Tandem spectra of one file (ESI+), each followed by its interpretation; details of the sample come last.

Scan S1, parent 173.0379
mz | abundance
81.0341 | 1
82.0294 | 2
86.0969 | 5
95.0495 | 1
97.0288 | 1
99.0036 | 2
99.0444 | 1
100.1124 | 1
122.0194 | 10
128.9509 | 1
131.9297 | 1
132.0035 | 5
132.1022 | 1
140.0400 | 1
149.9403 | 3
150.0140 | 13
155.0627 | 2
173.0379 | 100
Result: Low-mass fragments fit 99.0444 C5H7O2+, 97.0288 C5H5O2+, 95.0495 C6H7O+, 82.0294 C4H4NO+, 81.0341 C5H5O+. No formula scored well. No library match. Retention 59 s.

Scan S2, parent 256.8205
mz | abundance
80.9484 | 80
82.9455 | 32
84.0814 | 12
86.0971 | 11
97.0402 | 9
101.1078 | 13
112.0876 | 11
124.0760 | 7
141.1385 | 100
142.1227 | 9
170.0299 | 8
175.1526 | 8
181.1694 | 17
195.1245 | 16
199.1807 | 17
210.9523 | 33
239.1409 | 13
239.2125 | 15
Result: Likely inorganic or metal-containing ion. This scan alone may not settle the call. (p = 0.78). Retention 48 s.

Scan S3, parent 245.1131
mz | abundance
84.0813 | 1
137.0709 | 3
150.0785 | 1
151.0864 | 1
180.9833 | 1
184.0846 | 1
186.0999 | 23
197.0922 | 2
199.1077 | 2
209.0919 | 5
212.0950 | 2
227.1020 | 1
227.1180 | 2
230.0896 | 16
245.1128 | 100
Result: [M+H]+ of C10H16N2O5, probably Palythine, COC1=C(NCC(=O)O)CC(O)(CO)CC1=N. (p = 0.78). Retention 51 s.
Peaks:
  245.1128: precursor
  230.0896: C9H14N2O5+•
  209.0919: C10H13N2O3+ (2 H2O lost)
  199.1077: C9H15N2O3+ (CH2O2 lost)
  197.0922: C9H13N2O3+ (CH4O2 lost)
  151.0864: C8H11N2O+ (C2H6O4 lost)
  137.0709: C7H9N2O+ (C3H8O4 lost)
  84.0813: C5H10N+ (C5H7NO5 lost)
Structure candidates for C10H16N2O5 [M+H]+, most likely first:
  Palythine, COC1=C(NCC(=O)O)CC(O)(CO)CC1=N: 0.78
  none of these: 0.22

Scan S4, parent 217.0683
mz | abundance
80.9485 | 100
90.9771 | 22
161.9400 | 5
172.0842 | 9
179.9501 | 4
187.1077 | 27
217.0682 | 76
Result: Likely inorganic or metal-containing ion. This scan alone may not settle the call. (p = 0.78). Retention 47 s.

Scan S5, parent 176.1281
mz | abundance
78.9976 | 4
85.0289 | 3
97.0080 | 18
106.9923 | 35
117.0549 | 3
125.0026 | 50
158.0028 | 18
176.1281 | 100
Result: Composition C8H18NO3+; not identified further. This scan alone may not settle the call. Some main peaks are unassigned, so the spectrum may be mixed. Retention 53 s.

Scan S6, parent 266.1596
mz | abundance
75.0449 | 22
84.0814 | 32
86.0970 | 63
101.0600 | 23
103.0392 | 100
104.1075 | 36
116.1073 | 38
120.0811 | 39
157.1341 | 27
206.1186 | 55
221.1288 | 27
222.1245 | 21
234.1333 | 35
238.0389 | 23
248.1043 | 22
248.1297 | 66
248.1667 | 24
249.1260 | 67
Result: Ion formula probably C11H24NO6+. This spectrum alone may not be enough to confirm it. Retention 59 s.

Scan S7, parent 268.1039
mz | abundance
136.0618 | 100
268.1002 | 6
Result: [M+H]+ of C10H13N5O4, probably Adenosine, Nc1ncnc2c1ncn2C1OC(CO)C(O)C1O. (p = 0.81). Retention 50 s.
Peaks:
  136.0618: C5H6N5+ protonated adenine
Structure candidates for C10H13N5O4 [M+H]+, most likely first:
  Adenosine, Nc1ncnc2c1ncn2C1OC(CO)C(O)C1O: 0.81
  none of these: 0.19

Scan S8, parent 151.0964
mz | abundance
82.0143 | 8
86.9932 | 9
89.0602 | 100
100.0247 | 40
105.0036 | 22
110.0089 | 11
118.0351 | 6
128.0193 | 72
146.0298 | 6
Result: [M+H]+ of C6H14O4, probably Triethylene glycol, OCCOCCOCCO. Retention 59 s.

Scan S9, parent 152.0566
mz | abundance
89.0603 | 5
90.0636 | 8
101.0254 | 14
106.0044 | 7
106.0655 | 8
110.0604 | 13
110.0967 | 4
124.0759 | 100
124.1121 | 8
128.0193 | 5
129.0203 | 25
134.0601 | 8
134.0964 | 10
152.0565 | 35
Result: Ion formula probably C5H6N5O+. Retention 56 s.

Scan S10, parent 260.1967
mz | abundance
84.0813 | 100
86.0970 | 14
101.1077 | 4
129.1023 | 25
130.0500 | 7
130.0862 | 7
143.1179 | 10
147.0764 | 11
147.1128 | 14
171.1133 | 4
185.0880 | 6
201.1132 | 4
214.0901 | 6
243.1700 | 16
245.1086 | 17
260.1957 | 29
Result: Tentatively H-Lys-Leu-OH, CC(C)CC(NC(=O)C(N)CCCCN)C(=O)O or a related isomer (C12H25N3O3, [M+H]+). (p = 0.55). Retention 54 s.
Peaks:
  260.1957: precursor
  243.1700: C12H23N2O3+ (NH3 lost)
  171.1133: C8H15N2O2+ (C4H11NO lost)
  147.1128: C6H15N2O2+ (C6H11NO lost)
  147.0764: C5H11N2O3+ (C7H15N lost)
  143.1179: C7H15N2O+ (C5H11NO2 lost)
  130.0862: C6H12NO2+ (C6H14N2O lost)
  130.0500: C5H8NO3+ (C7H18N2 lost)
  129.1023: C6H13N2O+ (C6H13NO2 lost)
  101.1077: C5H13N2+ (C7H13NO3 lost)
  86.0970: C5H12N+ (C7H14N2O3 lost)
  84.0813: C5H10N+ (C7H16N2O3 lost)
Structure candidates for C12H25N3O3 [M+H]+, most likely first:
  H-Lys-Leu-OH, CC(C)CC(NC(=O)C(N)CCCCN)C(=O)O: 0.55
  Lysyl-Isoleucine, CCC(C)C(NC(=O)C(N)CCCCN)C(=O)O: 0.04
  none of these: 0.41

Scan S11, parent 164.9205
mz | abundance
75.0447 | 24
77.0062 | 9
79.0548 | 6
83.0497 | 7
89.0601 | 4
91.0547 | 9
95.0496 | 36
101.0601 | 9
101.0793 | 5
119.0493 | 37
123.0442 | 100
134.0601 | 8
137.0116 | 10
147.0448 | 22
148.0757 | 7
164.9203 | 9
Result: No formula scored well. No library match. Retention 49 s.

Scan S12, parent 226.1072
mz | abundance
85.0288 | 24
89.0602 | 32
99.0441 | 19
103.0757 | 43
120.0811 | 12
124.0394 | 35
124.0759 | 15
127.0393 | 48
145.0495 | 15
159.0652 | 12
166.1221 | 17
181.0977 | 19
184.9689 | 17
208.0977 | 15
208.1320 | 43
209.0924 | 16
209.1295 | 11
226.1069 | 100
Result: Neutral losses: H2O to 208.0977. Low-mass fragments fit 127.0393 C6H7O3+, 124.0759 C7H10NO+, 124.0394 C6H6NO2+, 120.0811 C8H10N+, 103.0757 C5H11O2+, 99.0441 C5H7O2+, 89.0602 C4H9O2+, 85.0288 C4H5O2+. No formula scored well. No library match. Retention 60 s.

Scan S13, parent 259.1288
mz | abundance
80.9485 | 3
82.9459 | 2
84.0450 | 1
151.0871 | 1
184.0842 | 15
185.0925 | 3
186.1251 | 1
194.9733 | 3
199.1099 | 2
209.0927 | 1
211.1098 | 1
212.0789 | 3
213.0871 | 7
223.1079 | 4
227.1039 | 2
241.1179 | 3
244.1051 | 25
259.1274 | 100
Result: Neutral losses: H2O to 241.1179, 2 H2O to 223.1079, C2H6O to 213.0871. Formula candidates: C11H19N2O5+ (score 0.75, explains 49%). The first would be C11H18N2O5 as [M+H]+. Assuming C11H19N2O5+: assigned ions: 241.1179 C11H17N2O4+, 227.1039 C10H15N2O4+, 223.1079 C11H15N2O3+, 213.0871 C9H13N2O4+, 209.0927 C10H13N2O3+, 185.0925 C8H13N2O3+, 151.0871 C8H11N2O+, 84.0450 C4H6NO+. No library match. Retention 52 s.

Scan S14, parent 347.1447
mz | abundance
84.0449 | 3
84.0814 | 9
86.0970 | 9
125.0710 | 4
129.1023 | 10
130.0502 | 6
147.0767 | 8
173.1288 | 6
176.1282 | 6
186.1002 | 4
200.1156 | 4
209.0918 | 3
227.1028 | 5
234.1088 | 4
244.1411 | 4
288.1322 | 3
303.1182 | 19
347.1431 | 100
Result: Low-mass fragments fit 173.1288 C8H17N2O2+, 147.0767 C5H11N2O3+, 130.0502 C5H8NO3+, 129.1023 C6H13N2O+, 125.0710 C6H9N2O+, 86.0970 C5H12N+, 84.0814 C5H10N+, 84.0449 C4H6NO+. No formula scored well. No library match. Retention 49 s.

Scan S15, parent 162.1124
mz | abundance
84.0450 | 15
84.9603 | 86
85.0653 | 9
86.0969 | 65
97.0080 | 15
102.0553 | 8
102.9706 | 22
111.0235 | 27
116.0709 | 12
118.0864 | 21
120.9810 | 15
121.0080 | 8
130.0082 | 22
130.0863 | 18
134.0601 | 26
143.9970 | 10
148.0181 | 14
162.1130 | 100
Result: Ion formula probably C7H16NO3+. Retention 50 s.

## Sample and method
Source given for the study: environmental samples
MS platform: Q Exactive
Preparation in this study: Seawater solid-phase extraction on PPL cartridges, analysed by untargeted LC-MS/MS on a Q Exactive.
Material: coastal sea water DOM
Extract: PPL solid-phase extraction
Project: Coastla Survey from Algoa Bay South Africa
